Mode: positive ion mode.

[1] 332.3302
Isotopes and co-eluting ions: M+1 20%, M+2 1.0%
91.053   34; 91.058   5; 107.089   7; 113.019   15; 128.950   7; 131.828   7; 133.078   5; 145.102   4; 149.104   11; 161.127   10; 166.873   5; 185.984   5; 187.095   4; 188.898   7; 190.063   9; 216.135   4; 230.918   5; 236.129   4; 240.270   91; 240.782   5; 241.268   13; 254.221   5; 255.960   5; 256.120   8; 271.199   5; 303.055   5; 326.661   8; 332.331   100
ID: [M]+ of C23H42N; a weak lead is Benzyl-dimethyl-tetradecylammonium, CCCCCCCCCCCCCC[N+](C)(C)Cc1ccccc1 or something close to it. Class: Benzene and substituted derivatives. It comes off at 1122 s. CE 15.
Peak formulas, by exact mass: 91.053 = C7H7+; 145.102 = C11H13+; 240.270 = C16H34N+; 332.331 = C23H42N+ (precursor)
Ranked candidates: Benzyl-dimethyl-tetradecylammonium, CCCCCCCCCCCCCC[N+](C)(C)Cc1ccccc1 as [M]+ (62%); Piptamine(antibiotic), CCCCCCCCCCCCCCCN(C)Cc1ccccc1 as [M+H]+ (5%); N-benzylhexadecan-1-amine, CCCCCCCCCCCCCCCCNCc1ccccc1 as [M+H]+ (4%); something else (29%)

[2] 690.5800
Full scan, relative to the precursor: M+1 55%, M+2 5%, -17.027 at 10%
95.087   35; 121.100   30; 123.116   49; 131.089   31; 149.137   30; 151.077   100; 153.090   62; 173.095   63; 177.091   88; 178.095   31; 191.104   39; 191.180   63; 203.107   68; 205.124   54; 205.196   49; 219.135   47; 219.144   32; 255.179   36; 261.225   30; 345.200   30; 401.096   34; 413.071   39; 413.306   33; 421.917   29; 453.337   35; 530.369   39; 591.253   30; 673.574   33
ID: Fragments with one fitting formula: 149.137 C5H17N4O+. Formula candidates: C39H81NO6P+ 0.26. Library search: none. It comes off at 1124 s. CE 15.

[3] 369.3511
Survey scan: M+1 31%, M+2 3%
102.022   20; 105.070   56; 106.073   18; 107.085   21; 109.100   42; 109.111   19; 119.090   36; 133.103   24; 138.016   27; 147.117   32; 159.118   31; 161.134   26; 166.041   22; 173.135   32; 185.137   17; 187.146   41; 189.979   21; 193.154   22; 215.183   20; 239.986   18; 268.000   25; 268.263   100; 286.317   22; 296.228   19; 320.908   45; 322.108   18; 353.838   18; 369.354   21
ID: Best ion formula, uncertain: C27H45+. This spectrum alone may not be enough to confirm it. Much of the strong signal is not assigned to this ion. It comes off at 1124 s. CE 15.

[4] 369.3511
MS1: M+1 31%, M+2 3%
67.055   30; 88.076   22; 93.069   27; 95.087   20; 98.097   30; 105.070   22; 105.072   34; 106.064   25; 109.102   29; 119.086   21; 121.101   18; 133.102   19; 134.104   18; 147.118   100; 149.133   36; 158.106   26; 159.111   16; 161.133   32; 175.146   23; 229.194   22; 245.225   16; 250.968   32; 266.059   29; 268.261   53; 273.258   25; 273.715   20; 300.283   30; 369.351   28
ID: Best ion formula, uncertain: C27H45+. This spectrum alone may not be enough to confirm it. Much of the strong signal is not assigned to this ion. It comes off at 1125 s. CE 15.

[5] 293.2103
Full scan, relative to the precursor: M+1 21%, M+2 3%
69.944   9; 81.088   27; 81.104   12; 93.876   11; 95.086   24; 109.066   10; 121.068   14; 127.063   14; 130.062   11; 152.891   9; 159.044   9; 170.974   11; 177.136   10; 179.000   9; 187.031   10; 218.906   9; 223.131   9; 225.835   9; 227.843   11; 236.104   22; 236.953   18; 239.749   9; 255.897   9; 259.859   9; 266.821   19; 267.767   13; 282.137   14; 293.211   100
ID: Fragments with one fitting formula: 109.066 C7H9O+, 95.086 C7H11+. Formula: undetermined. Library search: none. It comes off at 1127 s. CE 15.

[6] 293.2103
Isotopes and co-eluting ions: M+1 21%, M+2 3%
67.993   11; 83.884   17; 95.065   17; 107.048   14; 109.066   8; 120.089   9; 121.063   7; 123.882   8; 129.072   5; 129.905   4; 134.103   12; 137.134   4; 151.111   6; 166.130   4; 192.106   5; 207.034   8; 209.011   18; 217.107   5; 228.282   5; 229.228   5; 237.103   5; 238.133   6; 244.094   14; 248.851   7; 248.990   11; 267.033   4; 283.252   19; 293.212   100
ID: Best ion formula, uncertain: C18H29O3+. This spectrum alone may not be enough to confirm it. It comes off at 1127 s. CE 15.

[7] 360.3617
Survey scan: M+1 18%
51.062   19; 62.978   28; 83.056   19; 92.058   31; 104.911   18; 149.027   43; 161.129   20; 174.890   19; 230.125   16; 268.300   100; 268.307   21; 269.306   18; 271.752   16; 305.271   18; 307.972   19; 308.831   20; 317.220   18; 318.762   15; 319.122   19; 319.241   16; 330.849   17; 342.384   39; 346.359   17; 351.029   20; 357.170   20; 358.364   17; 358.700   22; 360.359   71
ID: [M]+ of C25H46N; a weak lead is Cetalkonium, CCCCCCCCCCCCCCCC[N+](C)(C)Cc1ccccc1 or something close to it. Much of the strong signal is not assigned to this ion. It comes off at 1128 s. CE 15.

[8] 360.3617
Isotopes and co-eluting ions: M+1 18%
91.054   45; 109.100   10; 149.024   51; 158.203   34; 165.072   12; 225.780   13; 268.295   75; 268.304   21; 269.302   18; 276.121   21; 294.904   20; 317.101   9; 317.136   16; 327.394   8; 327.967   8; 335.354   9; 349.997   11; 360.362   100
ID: Best ion formula, uncertain: C25H46N+. Much of the strong signal is not assigned to this ion. It comes off at 1129 s. CE 15.

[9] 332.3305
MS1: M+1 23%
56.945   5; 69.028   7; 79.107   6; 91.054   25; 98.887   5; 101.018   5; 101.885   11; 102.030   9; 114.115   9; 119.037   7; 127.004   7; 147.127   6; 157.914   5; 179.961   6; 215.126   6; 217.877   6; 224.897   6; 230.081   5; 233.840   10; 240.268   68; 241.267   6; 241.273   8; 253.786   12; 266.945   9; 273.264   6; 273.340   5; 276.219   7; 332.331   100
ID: [M]+ of C23H42N; a weak lead is Benzyl-dimethyl-tetradecylammonium, CCCCCCCCCCCCCC[N+](C)(C)Cc1ccccc1 or something close to it. Class: Benzene and substituted derivatives. It comes off at 1132 s. CE 15.
Peak formulas, by exact mass: 91.054 = C7H7+; 240.268 = C16H34N+; 332.331 = C23H42N+ (precursor)
Ranked candidates: Benzyl-dimethyl-tetradecylammonium, CCCCCCCCCCCCCC[N+](C)(C)Cc1ccccc1 as [M]+ (62%); N-benzylhexadecan-1-amine, CCCCCCCCCCCCCCCCNCc1ccccc1 as [M+H]+ (9%); Piptamine(antibiotic), CCCCCCCCCCCCCCCN(C)Cc1ccccc1 as [M+H]+ (7%); something else (22%)

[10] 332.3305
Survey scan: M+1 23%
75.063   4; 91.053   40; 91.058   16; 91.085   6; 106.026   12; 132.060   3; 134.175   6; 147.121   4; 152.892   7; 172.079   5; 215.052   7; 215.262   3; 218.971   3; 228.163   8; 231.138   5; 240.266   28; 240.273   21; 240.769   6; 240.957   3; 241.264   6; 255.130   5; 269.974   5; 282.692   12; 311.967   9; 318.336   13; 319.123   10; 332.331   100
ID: [M]+ of C23H42N; a weak lead is Benzyl-dimethyl-tetradecylammonium, CCCCCCCCCCCCCC[N+](C)(C)Cc1ccccc1 or something close to it. It comes off at 1132 s. CE 15.

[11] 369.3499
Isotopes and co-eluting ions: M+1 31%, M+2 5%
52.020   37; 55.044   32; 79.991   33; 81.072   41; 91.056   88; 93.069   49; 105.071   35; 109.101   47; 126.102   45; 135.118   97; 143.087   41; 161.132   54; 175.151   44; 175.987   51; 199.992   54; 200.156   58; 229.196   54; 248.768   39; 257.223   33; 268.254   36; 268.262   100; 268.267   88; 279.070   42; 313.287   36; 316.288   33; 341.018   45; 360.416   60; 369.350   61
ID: Best ion formula, uncertain: C27H45+. This spectrum alone may not be enough to confirm it. Much of the strong signal is not assigned to this ion. It comes off at 1134 s. CE 15.

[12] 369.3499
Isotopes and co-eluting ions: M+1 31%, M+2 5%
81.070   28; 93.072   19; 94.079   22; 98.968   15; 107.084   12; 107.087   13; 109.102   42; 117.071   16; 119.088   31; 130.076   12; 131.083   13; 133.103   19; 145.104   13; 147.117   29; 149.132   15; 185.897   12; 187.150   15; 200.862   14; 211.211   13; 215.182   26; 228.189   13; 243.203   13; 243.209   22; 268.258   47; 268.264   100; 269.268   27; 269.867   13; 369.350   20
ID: Fragments with one fitting formula: 109.102 C8H13+, 81.070 C6H9+. Formula: undetermined. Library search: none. It comes off at 1134 s. CE 15.

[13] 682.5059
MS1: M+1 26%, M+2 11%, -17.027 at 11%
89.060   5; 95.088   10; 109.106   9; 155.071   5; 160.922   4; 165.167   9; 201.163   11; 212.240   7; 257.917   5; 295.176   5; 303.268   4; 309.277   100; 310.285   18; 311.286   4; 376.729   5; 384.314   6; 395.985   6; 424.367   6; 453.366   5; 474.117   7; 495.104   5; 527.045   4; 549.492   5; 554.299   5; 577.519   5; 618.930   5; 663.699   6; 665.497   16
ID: Formula candidates: C42H68NO6+ 0.08. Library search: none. It comes off at 1136 s. CE 15.

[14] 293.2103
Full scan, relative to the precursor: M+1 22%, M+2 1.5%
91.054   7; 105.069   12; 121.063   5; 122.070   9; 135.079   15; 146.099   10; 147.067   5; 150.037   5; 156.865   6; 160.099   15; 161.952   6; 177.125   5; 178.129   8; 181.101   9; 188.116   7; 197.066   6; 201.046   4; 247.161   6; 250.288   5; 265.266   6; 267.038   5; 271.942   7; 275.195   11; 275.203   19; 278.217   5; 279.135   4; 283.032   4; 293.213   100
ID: Best ion formula, uncertain: C18H29O3+. This spectrum alone may not be enough to confirm it. It comes off at 1137 s. CE 15.

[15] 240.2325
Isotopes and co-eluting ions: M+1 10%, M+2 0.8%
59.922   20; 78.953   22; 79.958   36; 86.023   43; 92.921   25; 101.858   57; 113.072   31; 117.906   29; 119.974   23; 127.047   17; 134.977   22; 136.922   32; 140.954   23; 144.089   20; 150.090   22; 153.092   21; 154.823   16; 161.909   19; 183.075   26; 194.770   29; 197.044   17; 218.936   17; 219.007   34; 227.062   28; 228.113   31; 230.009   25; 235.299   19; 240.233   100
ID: Formula: undetermined. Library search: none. It comes off at 1138 s. CE 15.

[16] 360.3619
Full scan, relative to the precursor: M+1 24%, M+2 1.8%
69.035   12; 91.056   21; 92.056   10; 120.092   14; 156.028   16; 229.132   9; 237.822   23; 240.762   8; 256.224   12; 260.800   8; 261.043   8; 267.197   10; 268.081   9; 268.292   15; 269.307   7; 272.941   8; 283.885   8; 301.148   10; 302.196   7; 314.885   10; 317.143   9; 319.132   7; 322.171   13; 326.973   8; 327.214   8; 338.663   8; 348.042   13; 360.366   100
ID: Ion formula C25H46N+; adduct and structure open. This scan alone may not settle the call. It comes off at 1139 s. CE 15.

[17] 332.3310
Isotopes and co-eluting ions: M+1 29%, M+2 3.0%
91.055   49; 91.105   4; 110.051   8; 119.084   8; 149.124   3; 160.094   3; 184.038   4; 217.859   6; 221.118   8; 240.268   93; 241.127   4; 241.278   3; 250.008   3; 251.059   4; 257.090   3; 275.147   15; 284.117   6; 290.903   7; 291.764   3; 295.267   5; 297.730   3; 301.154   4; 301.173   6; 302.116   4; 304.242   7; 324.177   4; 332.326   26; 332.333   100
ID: [M]+ of C23H42N; a weak lead is Benzyl-dimethyl-tetradecylammonium, CCCCCCCCCCCCCC[N+](C)(C)Cc1ccccc1 or something close to it. Class: Benzene and substituted derivatives. It comes off at 1142 s. CE 15.
Peak formulas, by exact mass: 91.055 = C7H7+; 119.084 = C9H11+; 240.268 = C16H34N+; 332.326 = C23H42N+ (precursor); 332.333 = C23H42N+ (precursor)
Ranked candidates: Benzyl-dimethyl-tetradecylammonium, CCCCCCCCCCCCCC[N+](C)(C)Cc1ccccc1 as [M]+ (59%); N-benzylhexadecan-1-amine, CCCCCCCCCCCCCCCCNCc1ccccc1 as [M+H]+ (7%); Piptamine(antibiotic), CCCCCCCCCCCCCCCN(C)Cc1ccccc1 as [M+H]+ (5%); something else (29%)

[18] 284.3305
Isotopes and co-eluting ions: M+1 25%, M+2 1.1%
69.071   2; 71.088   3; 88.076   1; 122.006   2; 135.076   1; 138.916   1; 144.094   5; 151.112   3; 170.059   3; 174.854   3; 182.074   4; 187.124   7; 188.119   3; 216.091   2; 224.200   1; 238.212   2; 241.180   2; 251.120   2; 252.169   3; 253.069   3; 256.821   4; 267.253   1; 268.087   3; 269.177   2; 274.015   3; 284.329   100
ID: Fragments with one fitting formula: 69.071 C5H9+. Formula: undetermined. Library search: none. It comes off at 1143 s. CE 15.

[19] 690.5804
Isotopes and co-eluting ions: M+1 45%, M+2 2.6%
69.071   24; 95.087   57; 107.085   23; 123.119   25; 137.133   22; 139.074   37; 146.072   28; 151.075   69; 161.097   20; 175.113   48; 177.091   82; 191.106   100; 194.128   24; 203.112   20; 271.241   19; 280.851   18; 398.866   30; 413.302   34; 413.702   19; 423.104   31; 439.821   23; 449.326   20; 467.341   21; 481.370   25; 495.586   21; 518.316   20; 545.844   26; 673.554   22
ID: Precursor loses NH3 to 673.554. Fragments with one fitting formula: 137.133 C10H17+, 69.071 C5H9+. Formula candidates: C46H76NO3+ 0.34. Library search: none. It comes off at 1144 s. CE 15.

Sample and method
MS platform: Waters SYNAPT G2-S
